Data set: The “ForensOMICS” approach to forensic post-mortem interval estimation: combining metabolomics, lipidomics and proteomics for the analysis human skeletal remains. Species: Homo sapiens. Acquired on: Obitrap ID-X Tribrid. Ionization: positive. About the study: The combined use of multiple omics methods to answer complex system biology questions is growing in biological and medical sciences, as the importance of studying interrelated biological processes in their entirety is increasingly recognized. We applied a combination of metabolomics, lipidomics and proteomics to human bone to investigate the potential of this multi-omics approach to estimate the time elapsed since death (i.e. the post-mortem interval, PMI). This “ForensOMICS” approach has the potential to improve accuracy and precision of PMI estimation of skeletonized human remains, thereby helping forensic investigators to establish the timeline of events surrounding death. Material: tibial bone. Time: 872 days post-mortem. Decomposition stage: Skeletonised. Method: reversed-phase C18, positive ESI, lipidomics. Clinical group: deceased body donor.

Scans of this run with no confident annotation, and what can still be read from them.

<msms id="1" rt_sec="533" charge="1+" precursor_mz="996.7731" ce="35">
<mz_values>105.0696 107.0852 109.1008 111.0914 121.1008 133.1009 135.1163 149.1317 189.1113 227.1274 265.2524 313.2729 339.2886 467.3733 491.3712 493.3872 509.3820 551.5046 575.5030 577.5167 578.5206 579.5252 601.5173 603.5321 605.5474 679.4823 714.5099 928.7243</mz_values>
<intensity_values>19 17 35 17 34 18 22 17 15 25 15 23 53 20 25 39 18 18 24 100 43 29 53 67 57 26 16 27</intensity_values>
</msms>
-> Low-mass fragments fit 149.1317 C11H17+, 111.0914 C6H11N2+, 109.1008 C8H13+, 107.0852 C8H11+, 105.0696 C8H9+. No formula scored well. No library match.

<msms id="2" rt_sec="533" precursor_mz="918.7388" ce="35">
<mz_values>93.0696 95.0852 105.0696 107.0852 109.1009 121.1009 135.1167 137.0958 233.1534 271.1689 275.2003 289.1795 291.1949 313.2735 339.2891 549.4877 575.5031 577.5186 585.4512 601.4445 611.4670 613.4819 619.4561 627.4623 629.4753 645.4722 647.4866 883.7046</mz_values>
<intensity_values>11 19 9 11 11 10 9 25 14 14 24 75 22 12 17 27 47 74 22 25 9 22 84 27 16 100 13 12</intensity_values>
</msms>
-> Best ion formula, uncertain: C55H100NO9+.
Fragment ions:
  93.0696 C7H9+
  95.0852 C7H11+
  105.0696 C8H9+
  107.0852 C8H11+
  109.1009 C8H13+
  137.0958 C9H13O+
  233.1534 C15H21O2+
  271.1689 C18H23O2+
  275.2003 C18H27O2+
  289.1795 C18H25O3+
  291.1949 C18H27O3+
  313.2735 C19H37O3+
  339.2891 C21H39O3+
  549.4877 C35H65O4+
  575.5031 C37H67O4+
  577.5186 C37H69O4+
  585.4512 C37H61O5+
  601.4445 C37H61O6+
  613.4819 C39H65O5+
  619.4561 C37H63O7+
  629.4753 C39H65O6+
  645.4722 C39H65O7+
  647.4866 C39H67O7+
  883.7046 C55H95O8+ (H2O + NH3 lost)

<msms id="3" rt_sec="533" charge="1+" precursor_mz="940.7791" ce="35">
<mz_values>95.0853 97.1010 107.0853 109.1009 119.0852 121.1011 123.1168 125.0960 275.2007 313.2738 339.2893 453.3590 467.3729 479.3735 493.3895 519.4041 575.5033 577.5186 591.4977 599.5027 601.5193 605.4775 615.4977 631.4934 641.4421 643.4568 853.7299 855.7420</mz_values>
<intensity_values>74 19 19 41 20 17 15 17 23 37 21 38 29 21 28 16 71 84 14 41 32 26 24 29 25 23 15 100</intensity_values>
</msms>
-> Low-mass fragments fit 125.0960 C8H13O+, 123.1168 C9H15+, 119.0852 C9H11+, 109.1009 C8H13+, 107.0853 C8H11+, 97.1010 C7H13+, 95.0853 C7H11+. No formula scored well. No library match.

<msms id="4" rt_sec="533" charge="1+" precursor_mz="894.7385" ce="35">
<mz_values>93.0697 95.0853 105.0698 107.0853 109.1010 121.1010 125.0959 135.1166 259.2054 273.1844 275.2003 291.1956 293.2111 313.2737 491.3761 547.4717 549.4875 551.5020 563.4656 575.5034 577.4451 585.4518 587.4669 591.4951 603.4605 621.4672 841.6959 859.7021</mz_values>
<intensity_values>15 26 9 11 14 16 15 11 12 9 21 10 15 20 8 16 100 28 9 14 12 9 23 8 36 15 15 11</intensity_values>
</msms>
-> Losses from the precursor: H2O + NH3 to 859.7021. Low-mass fragments fit 125.0959 C8H13O+, 109.1010 C8H13+, 107.0853 C8H11+, 105.0698 C8H9+, 95.0853 C7H11+, 93.0697 C7H9+. No formula scored well. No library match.

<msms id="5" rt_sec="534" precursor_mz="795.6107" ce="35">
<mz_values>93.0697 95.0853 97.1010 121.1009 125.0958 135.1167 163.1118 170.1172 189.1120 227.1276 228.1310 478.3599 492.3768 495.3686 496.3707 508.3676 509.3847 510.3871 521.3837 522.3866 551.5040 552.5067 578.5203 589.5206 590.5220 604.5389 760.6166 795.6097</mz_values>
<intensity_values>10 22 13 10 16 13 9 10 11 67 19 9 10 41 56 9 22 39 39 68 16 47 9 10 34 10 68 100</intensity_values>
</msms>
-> Best ion formula, uncertain: C48H84NaO7+. The spectrum may be mixed.
Fragment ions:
  93.0697 C7H9+
  95.0853 C7H11+
  97.1010 C7H13+
  125.0958 C8H13O+
  163.1118 C11H15O+
  189.1120 C9H17O4+
  227.1276 C12H19O4+
  495.3686 C29H51O6+
  509.3847 C30H53O6+
  521.3837 C31H53O6+
  551.5040 C35H67O4+
  589.5206 C38H69O4+
  795.6097 precursor

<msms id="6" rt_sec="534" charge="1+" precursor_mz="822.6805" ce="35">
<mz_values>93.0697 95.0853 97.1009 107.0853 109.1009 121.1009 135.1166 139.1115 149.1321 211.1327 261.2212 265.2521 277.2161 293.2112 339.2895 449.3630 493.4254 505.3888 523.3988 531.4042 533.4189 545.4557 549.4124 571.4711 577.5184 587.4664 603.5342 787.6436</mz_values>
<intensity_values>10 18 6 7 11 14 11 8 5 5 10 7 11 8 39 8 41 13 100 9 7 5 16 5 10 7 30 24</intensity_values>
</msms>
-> Best ion formula, uncertain: C49H92NO8+.
Fragment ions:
  93.0697 C7H9+
  95.0853 C7H11+
  97.1009 C7H13+
  107.0853 C8H11+
  109.1009 C8H13+
  139.1115 C9H15O+
  149.1321 C11H17+
  211.1327 C12H19O3+
  261.2212 C18H29O+
  265.2521 C18H33O+
  277.2161 C18H29O2+
  293.2112 C18H29O3+
  339.2895 C21H39O3+
  449.3630 C28H49O4+
  493.4254 C31H57O4+
  505.3888 C31H53O5+
  523.3988 C31H55O6+
  533.4189 C33H57O5+
  545.4557 C35H61O4+
  549.4124 C33H57O6+
  577.5184 C37H69O4+
  603.5342 C39H71O4+
  787.6436 C49H87O7+ (H2O + NH3 lost)

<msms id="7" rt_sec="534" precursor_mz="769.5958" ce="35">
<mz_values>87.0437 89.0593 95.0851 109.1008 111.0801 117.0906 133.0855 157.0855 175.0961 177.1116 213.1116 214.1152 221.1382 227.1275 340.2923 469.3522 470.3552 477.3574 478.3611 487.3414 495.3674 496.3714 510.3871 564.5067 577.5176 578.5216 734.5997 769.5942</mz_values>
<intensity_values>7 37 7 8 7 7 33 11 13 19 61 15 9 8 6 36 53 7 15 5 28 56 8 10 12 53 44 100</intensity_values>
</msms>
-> Best ion formula, uncertain: C46H82NaO7+. The spectrum may be mixed.
Fragment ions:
  87.0437 C4H7O2+
  95.0851 C7H11+
  109.1008 C8H13+
  111.0801 C7H11O+
  117.0906 C6H13O2+
  157.0855 C8H13O3+
  175.0961 C8H15O4+
  213.1116 C11H17O4+
  227.1275 C12H19O4+
  469.3522 C27H49O6+
  477.3574 C29H49O5+
  487.3414 C30H47O5+
  495.3674 C29H51O6+
  769.5942 precursor

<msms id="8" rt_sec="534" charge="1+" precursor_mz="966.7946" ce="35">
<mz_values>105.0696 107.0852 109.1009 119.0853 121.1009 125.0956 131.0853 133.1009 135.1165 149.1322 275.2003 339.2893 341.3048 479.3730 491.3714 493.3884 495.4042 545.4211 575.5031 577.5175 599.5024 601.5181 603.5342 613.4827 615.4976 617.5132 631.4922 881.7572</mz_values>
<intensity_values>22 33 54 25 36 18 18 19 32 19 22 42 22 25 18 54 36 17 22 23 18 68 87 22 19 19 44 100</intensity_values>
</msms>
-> Low-mass fragments fit 149.1322 C11H17+, 131.0853 C10H11+, 119.0853 C9H11+, 109.1009 C8H13+, 107.0852 C8H11+, 105.0696 C8H9+. No formula scored well. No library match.
